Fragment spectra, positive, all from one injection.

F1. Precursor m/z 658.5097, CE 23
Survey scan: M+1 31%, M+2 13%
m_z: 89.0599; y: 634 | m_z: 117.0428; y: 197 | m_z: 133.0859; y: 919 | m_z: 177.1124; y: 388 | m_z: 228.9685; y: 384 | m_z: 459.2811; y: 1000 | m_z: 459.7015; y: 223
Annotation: Best ion formula, uncertain: C33H72NO11+. Estimated probability 0.78. RT = 26.7 min.
Annotated peaks: 89.0599 = C4H9O2+; 133.0859 = C6H13O3+; 177.1124 = C8H17O4+; 459.2811 = C20H43O11+
Structure candidates for C33H68O11 [M+NH4]+, most likely first: C13-Alcohol-10-ethoxylate, CCCCCCCCCCCCCOCCOCCOCCOCCOCCOCCOCCOCCOCCOCCO: 0.19; CCCCCCCCCCCC(C)OCCOCCOCCOCCOCCOCCOCCOCCOCCOCCO: 0.06; something else: 0.75

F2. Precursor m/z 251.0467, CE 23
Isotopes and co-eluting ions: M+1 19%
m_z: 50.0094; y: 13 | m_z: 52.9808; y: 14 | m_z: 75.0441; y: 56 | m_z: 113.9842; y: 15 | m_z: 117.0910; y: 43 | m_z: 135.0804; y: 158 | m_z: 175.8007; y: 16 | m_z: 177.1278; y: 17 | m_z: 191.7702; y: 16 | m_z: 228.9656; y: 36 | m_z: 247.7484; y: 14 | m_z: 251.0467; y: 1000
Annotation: Tentative formulas, best first: C12H12O4P+ (score 0.38, explains 34%). RT = 26.8 min

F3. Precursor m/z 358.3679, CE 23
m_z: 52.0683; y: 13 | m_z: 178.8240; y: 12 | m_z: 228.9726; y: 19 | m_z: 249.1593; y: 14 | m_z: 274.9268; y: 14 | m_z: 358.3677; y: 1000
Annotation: Best ion formula, uncertain: C22H48NO2+. The spectrum may be mixed. RT = 26.8 min

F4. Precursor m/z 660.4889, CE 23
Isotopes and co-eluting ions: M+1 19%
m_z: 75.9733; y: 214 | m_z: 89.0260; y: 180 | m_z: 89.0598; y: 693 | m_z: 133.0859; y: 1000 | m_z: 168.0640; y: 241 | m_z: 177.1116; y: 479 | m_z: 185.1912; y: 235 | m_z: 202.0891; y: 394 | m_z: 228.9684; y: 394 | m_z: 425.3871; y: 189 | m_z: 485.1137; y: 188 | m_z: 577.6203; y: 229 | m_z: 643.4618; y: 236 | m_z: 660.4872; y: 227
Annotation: Best ion formula, uncertain: C32H70NO12+. Estimated probability 0.59. RT = 26.7 min.
Annotated peaks: 89.0598 = C4H9O2+; 133.0859 = C6H13O3+; 177.1116 = C8H17O4+; 643.4618 = C32H67O12+ loss of NH3; 660.4872 = precursor

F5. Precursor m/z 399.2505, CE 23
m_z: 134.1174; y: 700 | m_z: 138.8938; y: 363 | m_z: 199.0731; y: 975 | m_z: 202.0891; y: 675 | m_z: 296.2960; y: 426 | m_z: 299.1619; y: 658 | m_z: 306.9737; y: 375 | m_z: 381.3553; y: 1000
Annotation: Best ion formula, uncertain: C18H40O7P+. The spectrum may be mixed. RT = 26.7 min

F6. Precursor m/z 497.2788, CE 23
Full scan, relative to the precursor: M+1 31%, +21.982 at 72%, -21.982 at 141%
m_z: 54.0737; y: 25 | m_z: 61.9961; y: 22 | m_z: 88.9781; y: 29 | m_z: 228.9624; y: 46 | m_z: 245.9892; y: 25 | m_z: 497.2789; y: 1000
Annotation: Ion formula C28H43NaO4P+; adduct and structure open. Another ion of the same compound would help confirm this. RT = 26.7 min

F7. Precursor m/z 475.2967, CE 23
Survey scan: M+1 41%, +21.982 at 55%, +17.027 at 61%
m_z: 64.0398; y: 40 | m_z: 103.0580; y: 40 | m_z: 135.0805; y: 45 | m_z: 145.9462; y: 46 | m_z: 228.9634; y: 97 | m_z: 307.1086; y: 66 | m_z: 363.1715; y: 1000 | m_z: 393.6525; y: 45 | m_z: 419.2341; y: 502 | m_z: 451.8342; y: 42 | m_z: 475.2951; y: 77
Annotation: Tentatively bis(2,4-ditert-butylphenyl) hydrogen phosphate, CC(C)(C)c1ccc(OP(=O)(O)Oc2ccc(C(C)(C)C)cc2C(C)(C)C)c(C(C)(C)C)c1 (C28H43O4P, [M+H]+). Class: Organic phosphoric acids and derivatives. Estimated probability 0.54. RT = 26.7 min.
Annotated peaks: 135.0805 = C9H11O+; 307.1086 = C16H20O4P+; 363.1715 = C20H28O4P+; 419.2341 = C24H36O4P+ loss of C4H8; 475.2951 = precursor
Structure candidates for C28H43O4P [M+H]+, most likely first: bis(2,4-ditert-butylphenyl) hydrogen phosphate, CC(C)(C)c1ccc(OP(=O)(O)Oc2ccc(C(C)(C)C)cc2C(C)(C)C)c(C(C)(C)C)c1: 0.54; something else: 0.46

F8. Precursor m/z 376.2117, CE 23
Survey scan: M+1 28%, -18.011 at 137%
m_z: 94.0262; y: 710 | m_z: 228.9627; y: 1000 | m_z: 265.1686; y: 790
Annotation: Best ion formula, uncertain: C21H30NO5+. RT = 26.8 min

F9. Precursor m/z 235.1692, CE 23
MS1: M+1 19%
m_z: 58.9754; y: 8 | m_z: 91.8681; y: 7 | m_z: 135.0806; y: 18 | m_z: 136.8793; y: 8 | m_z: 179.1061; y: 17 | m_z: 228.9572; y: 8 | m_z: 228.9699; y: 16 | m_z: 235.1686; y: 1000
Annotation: Ion formula C15H23O2+; adduct and structure open. This scan alone may not settle the call. RT = 26.7 min

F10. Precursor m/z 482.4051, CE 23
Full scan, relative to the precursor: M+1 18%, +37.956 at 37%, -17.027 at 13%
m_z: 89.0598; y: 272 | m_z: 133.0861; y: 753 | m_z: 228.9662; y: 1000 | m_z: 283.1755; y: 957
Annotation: C25H56NO7+; most likely C25H52O7 as [M+NH4]+. No structure assigned. This scan alone may not settle the call. Estimated probability 0.91. RT = 26.8 min.
Annotated peaks: 283.1755 = C12H27O7+
Structure candidates for C25H52O7 [M+NH4]+, most likely first: CCCCCCCCCCCCCOCCOCCOCCOCCOCCOCCO: 0.23; CCCCCCCCCCCC(C)OCCOCCOCCOCCOCCOCCO (in silico): 0.05; something else: 0.72

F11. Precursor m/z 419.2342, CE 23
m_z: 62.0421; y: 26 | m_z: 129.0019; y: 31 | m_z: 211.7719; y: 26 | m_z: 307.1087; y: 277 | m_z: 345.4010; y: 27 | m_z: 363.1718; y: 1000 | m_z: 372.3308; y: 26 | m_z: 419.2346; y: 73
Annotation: Best ion formula, uncertain: C24H36O4P+. Estimated probability 0.68. The spectrum may be mixed. RT = 26.8 min.
Annotated peaks: 307.1087 = C16H20O4P+; 363.1718 = C20H28O4P+ loss of C4H8; 419.2346 = precursor
Structure candidates for C24H35O4P [M+H]+, most likely first: bis(4-tert-butyl-2,6-dimethylphenyl) hydrogen phosphate, Cc1cc(C(C)(C)C)cc(C)c1OP(=O)(O)Oc1c(C)cc(C(C)(C)C)cc1C: 0.13; something else: 0.87

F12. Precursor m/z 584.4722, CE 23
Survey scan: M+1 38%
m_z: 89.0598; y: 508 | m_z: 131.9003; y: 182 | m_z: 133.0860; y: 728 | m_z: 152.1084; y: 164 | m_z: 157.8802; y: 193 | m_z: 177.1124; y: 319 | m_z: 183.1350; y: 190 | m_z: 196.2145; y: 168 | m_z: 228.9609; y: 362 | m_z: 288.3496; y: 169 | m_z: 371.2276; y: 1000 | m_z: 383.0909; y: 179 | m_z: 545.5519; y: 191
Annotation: C30H66NO9+; most likely C30H62O9 as [M+NH4]+. No structure assigned. This scan alone may not settle the call. Estimated probability 0.80. RT = 26.8 min.
Annotated peaks: 89.0598 = C4H9O2+; 133.0860 = C6H13O3+; 177.1124 = C8H17O4+; 371.2276 = C16H35O9+
Structure candidates for C30H62O9 [M+NH4]+, most likely first: CCCCCCCCCCCCCCOCCOCCOCCOCCOCCOCCOCCOCCO: 0.35; CCCCCCCCCCCCC(C)OCCOCCOCCOCCOCCOCCOCCOCCO (in silico): 0.03; something else: 0.62

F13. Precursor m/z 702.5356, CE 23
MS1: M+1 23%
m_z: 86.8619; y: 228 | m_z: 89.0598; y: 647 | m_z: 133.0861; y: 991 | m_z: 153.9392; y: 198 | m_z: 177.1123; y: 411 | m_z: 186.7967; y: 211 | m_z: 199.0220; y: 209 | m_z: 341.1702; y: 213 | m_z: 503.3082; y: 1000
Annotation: Best ion formula, uncertain: C35H76NO12+. RT = 26.8 min

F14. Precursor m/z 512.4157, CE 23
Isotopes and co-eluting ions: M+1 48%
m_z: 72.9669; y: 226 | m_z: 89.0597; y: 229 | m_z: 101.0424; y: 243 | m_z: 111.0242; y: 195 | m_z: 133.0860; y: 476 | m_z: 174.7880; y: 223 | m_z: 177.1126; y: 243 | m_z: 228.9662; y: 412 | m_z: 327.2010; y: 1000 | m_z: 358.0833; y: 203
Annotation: C26H58NO8+; most likely C26H54O8 as [M+NH4]+. No structure assigned. Estimated probability 0.82. RT = 26.8 min.
Annotated peaks: 89.0597 = C4H9O2+; 133.0860 = C6H13O3+; 177.1126 = C8H17O4+; 327.2010 = C14H31O8+
Structure candidates for C26H54O8 [M+NH4]+, most likely first: Dodecylheptaglycol, CCCCCCCCCCCCOCCOCCOCCOCCOCCOCCOCCO: 0.46; CCCCCCOCCOCCOCCOCCOCCOCCOCCOCCCCCC: 0.06; something else: 0.48

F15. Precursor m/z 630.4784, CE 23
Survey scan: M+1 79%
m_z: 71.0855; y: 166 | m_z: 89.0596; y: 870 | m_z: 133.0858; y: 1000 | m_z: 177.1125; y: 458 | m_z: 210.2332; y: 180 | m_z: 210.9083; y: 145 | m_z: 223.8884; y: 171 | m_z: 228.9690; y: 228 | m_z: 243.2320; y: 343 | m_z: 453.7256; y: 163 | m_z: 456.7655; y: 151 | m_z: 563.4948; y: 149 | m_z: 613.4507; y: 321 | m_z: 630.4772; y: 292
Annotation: Not annotated. RT = 26.7 min

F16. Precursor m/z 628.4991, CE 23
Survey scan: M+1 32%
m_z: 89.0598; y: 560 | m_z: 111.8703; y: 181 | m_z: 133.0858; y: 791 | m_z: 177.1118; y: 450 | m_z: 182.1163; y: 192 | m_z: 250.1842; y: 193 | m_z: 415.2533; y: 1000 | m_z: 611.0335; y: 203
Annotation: C32H70NO10+; most likely C32H66O10 as [M+NH4]+. No structure assigned. Estimated probability 0.74. RT = 26.8 min.
Annotated peaks: 89.0598 = C4H9O2+; 133.0858 = C6H13O3+; 177.1118 = C8H17O4+; 415.2533 = C18H39O10+
Structure candidates for C32H66O10 [M+NH4]+, most likely first: CCCCCCCCCCCCCCOCCOCCOCCOCCOCCOCCOCCOCCOCCO: 0.28; CCCCCCCCCCCCC(C)OCCOCCOCCOCCOCCOCCOCCOCCOCCO (in silico): 0.07; something else: 0.65

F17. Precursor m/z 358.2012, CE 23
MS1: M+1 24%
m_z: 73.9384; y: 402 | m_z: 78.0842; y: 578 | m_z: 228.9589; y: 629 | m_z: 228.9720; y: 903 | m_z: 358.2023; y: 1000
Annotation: Best ion formula, uncertain: C21H28NO4+. RT = 26.8 min

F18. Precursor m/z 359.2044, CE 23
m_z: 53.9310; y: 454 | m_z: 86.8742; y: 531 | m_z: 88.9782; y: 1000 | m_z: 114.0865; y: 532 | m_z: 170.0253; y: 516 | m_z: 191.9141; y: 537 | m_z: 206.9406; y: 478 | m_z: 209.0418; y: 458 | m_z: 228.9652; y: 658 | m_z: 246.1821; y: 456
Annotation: Best ion formula, uncertain: C21H28NO4+. What was isolated is the M+1 isotope of that ion. RT = 26.8 min

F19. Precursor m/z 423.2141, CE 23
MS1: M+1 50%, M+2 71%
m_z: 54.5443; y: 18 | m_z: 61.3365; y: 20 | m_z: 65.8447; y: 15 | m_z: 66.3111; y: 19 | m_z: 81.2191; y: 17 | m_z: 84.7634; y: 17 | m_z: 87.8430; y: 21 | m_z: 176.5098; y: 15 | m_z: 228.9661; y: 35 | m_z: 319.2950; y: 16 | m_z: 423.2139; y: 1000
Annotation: Best ion formula, uncertain: C24H32NaO5+. Another ion of the same compound would help confirm this. RT = 26.8 min

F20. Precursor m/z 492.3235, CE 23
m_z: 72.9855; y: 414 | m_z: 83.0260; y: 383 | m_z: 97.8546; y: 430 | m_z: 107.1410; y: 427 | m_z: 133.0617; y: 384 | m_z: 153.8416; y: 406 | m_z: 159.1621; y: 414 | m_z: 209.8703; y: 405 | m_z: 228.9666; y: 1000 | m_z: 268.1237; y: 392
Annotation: Best ion formula, uncertain: C28H47NO4P+. Another ion of the same compound would help confirm this. The spectrum may be mixed. RT = 26.8 min

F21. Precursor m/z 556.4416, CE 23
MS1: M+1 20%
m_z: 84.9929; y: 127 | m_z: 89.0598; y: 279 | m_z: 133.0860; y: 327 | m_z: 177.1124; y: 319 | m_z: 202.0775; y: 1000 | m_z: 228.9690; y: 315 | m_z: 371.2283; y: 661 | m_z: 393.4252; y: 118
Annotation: C28H62NO9+; most likely C28H58O9 as [M+NH4]+. No structure assigned. Class: Organooxygen compounds. Estimated probability 0.95. RT = 26.7 min.
Annotated peaks: 84.9929 = C3HO3+; 89.0598 = C4H9O2+; 133.0860 = C6H13O3+; 177.1124 = C8H17O4+; 371.2283 = C16H35O9+
Structure candidates for C28H58O9 [M+NH4]+, most likely first: Octaethylene glycol monododecyl ether, CCCCCCCCCCCCOCCOCCOCCOCCOCCOCCOCCOCCO: 0.52; CC(C)CC(C)CC(CC(C)C)OCCOCCOCCOCCOCCOCCOCCOCCO: 0.04; something else: 0.44

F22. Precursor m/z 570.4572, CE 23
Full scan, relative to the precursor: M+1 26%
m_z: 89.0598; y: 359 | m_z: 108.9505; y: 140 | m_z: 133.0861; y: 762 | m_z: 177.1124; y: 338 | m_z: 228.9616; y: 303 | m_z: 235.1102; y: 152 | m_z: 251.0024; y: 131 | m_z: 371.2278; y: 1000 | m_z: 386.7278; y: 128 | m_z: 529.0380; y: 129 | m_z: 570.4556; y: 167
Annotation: C29H64NO9+; most likely C29H60O9 as [M+NH4]+. No structure assigned. Estimated probability 0.85. RT = 26.7 min.
Annotated peaks: 89.0598 = C4H9O2+; 133.0861 = C6H13O3+; 177.1124 = C8H17O4+; 371.2278 = C16H35O9+; 570.4556 = precursor
Structure candidates for C29H60O9 [M+NH4]+, most likely first: CCCCCCCCCCCC(C)OCCOCCOCCOCCOCCOCCOCCOCCO: 0.42; CCCCCCCCCCCCCOCCOCCOCCOCCOCCOCCOCCOCCO: 0.04; CCCCCCCCCCC(CC)OCCOCCOCCOCCOCCOCCOCCOCCO (in silico): 0.03; something else: 0.51

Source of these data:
Species: Homo sapiens
Mass spectrometer: Thermo Orbitrap Exploris 240
Run details: strain: HFF-hTERT fibroblasts; material: cultured fibroblast cells; time: 72 hours post infection; treatment: mock infection; infection status: Uninfected; chromatography: Reversed phase; Phenomenex Kinetex C18 (100 x 2.1mm,2.6um)
Study: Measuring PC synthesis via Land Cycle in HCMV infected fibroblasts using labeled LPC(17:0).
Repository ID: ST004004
